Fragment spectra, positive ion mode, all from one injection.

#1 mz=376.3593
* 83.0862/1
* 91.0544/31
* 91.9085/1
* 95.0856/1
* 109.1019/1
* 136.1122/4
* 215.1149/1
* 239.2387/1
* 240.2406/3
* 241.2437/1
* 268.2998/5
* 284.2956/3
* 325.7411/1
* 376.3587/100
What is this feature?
C25H46NO+; most likely C25H46NO as [M]+. No structure assigned. Estimated probability 0.74. Retention 5.5 min.
Candidates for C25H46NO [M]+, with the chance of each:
  CCCCCCCCCCCCCCCC(O)[N+](C)(C)Cc1ccccc1 (in silico): 0.09
  CCCCCCCCCCCCC(O)CCC[N+](C)(C)Cc1ccccc1 (in silico): 0.05
  benzyl-(2-hydroxyhexadecan-3-yl)-dimethylazanium, CCCCCCCCCCCCCC(C(C)O)[N+](C)(C)Cc1ccccc1: 0.04
  benzyl-(2-hydroxyhexadecyl)-dimethylazanium, CCCCCCCCCCCCCCC(O)C[N+](C)(C)Cc1ccccc1: 0.03
  something else: 0.79
Fragment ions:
  91.0544 C7H7+
  136.1122 C9H14N+
  268.2998 C18H38N+
  284.2956 C18H38NO+
  376.3587 C25H46NO+ (precursor)

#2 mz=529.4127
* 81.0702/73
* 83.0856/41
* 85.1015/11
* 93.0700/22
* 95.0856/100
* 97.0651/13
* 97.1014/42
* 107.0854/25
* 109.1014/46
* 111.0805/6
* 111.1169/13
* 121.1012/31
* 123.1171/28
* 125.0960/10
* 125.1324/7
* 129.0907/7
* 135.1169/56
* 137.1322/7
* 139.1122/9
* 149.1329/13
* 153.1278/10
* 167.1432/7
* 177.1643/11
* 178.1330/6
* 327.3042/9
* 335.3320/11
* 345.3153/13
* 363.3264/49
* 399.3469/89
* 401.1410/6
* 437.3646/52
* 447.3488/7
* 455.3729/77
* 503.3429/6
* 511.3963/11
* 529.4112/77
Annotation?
Tentative composition C30H57O7+. Estimated probability 0.56. Retention 5.6 min.
Fragment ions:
  81.0702 C6H9+
  83.0856 C6H11+
  85.1015 C6H13+
  93.0700 C7H9+
  95.0856 C7H11+
  97.0651 C6H9O+
  97.1014 C7H13+
  107.0854 C8H11+
  109.1014 C8H13+
  111.0805 C7H11O+
  111.1169 C8H15+
  121.1012 C9H13+
  123.1171 C9H15+
  125.0960 C8H13O+
  125.1324 C9H17+
  129.0907 C7H13O2+
  135.1169 C10H15+
  137.1322 C10H17+
  139.1122 C9H15O+
  149.1329 C11H17+
  153.1278 C10H17O+
  167.1432 C11H19O+
  177.1643 C13H21+
  335.3320 C23H43O+
  363.3264 C24H43O2+
  399.3469 C24H47O4+
  437.3646 C27H49O4+
  447.3488 C28H47O4+
  455.3729 C27H51O5+
  529.4112 C30H57O7+ (precursor)

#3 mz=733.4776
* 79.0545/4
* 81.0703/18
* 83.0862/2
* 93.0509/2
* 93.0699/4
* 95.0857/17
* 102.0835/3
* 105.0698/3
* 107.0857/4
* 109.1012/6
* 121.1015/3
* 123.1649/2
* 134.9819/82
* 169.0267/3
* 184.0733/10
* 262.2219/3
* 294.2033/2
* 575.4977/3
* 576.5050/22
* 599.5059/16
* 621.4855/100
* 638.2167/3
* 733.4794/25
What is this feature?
C40H71NaO8P+; most likely C40H71O8P as [M+Na]+. No structure assigned. Estimated probability 0.74. Retention 5.7 min.
Candidates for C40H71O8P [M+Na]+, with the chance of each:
  CCCCCC=CCC=CCCCCCCCC(=O)OCC(COP(=O)(O)OC)OC(=O)CCCCCCCC=CCC=CCCCCC: 0.30
  CCC=CCC=CCC=CCCCCCCCCCC(=O)OC(COC(=O)CCCCCCCC=CCCCCCC)COP(=O)(O)OC: 0.04
  something else: 0.66
Fragment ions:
  79.0545 C6H7+
  81.0703 C6H9+
  95.0857 C7H11+
  107.0857 C8H11+
  109.1012 C8H13+
  134.9819 CH5NaO4P+
  184.0733 C9H12O4+•
  599.5059 C39H67O4+
  733.4794 C40H71NaO8P+ (precursor)

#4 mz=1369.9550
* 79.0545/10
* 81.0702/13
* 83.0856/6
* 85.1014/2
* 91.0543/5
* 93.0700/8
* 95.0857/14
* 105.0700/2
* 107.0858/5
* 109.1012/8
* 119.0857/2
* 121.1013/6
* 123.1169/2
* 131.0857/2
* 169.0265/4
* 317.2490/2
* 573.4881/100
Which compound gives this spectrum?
Tentative composition C76H139O16P2+. Much of the strong signal is not assigned to this ion. Retention 5.7 min.

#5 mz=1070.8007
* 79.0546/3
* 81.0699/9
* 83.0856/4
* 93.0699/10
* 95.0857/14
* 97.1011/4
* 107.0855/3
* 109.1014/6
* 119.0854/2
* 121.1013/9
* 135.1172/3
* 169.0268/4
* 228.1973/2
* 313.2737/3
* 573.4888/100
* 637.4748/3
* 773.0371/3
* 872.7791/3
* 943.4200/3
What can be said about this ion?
Fragments with one fitting formula: 121.1013 C9H13+, 109.1014 C8H13+, 95.0857 C7H11+, 93.0699 C7H9+, 81.0699 C6H9+. No formula scored well. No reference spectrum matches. Retention 5.8 min.

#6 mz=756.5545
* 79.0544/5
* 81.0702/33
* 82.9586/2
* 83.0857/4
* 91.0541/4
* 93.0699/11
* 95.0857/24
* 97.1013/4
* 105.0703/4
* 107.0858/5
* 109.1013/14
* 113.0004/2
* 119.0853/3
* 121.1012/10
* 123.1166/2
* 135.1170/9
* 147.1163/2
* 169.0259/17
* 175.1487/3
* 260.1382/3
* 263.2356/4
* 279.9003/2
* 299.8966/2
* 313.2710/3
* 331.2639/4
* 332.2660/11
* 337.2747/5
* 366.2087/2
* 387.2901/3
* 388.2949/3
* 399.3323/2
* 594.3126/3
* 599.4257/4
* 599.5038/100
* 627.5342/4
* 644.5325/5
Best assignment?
Tentative composition C42H79NO8P+. Estimated probability 0.75. Retention 5.8 min.
Fragment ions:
  79.0544 C6H7+
  81.0702 C6H9+
  83.0857 C6H11+
  91.0541 C7H7+
  93.0699 C7H9+
  95.0857 C7H11+
  105.0703 C8H9+
  107.0858 C8H11+
  109.1013 C8H13+
  121.1012 C9H13+
  135.1170 C10H15+
  169.0259 C4H10O5P+
  337.2747 C21H37O3+
  599.5038 C39H67O4+
  627.5342 C41H71O4+

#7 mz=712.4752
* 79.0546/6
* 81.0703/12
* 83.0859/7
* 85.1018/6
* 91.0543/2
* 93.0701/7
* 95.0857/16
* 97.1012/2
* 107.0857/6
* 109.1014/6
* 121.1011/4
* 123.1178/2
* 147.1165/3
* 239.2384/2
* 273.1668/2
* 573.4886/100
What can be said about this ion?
Fragments with one fitting formula: 109.1014 C8H13+, 107.0857 C8H11+, 95.0857 C7H11+, 93.0701 C7H9+, 85.1018 C6H13+, 83.0859 C6H11+, 81.0703 C6H9+, 79.0546 C6H7+. Tentative formulas, best first: C37H66N3O10+ 0.23. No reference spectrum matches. Retention 6.2 min.

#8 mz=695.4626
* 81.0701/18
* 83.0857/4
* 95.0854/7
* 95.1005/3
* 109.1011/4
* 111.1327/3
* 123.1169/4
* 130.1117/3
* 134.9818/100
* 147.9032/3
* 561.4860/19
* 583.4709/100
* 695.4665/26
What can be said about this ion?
C37H69NaO8P+; most likely C37H69O8P as [M+Na]+. No structure assigned. Estimated probability 0.83. Retention 7.0 min.
Candidates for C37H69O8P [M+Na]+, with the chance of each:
  CCCCCC=CCC=CCCCCCCCC(=O)OC(COC(=O)CCCCCCCCCCCCCC)COP(=O)(O)OC: 0.07
  CCCCCC=CCC=CCCCCCCCCCC(=O)OC(COC(=O)CCCCCCCCCCCC)COP(=O)(O)OC: 0.06
  CCCCC=CCC=CCCCCCCCC(=O)OC(COC(=O)CCCCCCCCCCCCCCC)COP(=O)(O)OC: 0.05
  CCCCC=CCCCCCCCC(=O)OCC(COP(=O)(O)OC)OC(=O)CCCCCCCC=CCCCCCCCCC: 0.03
  something else: 0.79
Fragment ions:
  81.0701 C6H9+
  83.0857 C6H11+
  95.0854 C7H11+
  123.1169 C9H15+
  134.9818 CH5NaO4P+
  695.4665 C37H69NaO8P+ (precursor)

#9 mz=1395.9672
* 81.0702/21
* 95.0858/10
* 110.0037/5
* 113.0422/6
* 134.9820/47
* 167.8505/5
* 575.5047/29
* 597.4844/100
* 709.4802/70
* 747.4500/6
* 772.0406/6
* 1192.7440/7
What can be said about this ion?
Composition C76H142NaO16P2+; not identified further. This ion alone may not settle the call. Much of the strong signal is not assigned to this ion. Retention 7.6 min.

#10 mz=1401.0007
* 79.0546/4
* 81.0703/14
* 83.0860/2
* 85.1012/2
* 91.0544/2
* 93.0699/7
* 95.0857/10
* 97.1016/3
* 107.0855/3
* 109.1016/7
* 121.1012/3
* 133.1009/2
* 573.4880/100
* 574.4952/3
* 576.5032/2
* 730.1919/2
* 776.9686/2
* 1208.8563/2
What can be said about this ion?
Fragments with one fitting formula: 109.1016 C8H13+, 95.0857 C7H11+, 93.0699 C7H9+, 81.0703 C6H9+. No formula scored well. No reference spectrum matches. Retention 7.7 min.

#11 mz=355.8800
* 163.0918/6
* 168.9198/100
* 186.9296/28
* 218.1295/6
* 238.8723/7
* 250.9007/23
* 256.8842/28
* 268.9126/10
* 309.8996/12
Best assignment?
Reads as inorganic or metal-containing ion. Estimated probability 0.80. Retention 7.8 min.

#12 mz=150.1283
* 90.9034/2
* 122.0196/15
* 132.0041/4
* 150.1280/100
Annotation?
Tentative composition C10H16N+. Retention 8.7 min.

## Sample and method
Organism: Cucumis melo
Mass spectrometer: Q Exactive
Study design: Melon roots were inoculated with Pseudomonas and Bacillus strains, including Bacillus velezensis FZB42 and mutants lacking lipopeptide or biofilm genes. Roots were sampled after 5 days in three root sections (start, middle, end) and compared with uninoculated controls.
Time: 5 days
Treatment: uninoculated control
Material: root, middle section
Project: bacterized roots
Keywords: Bacterized melon roots
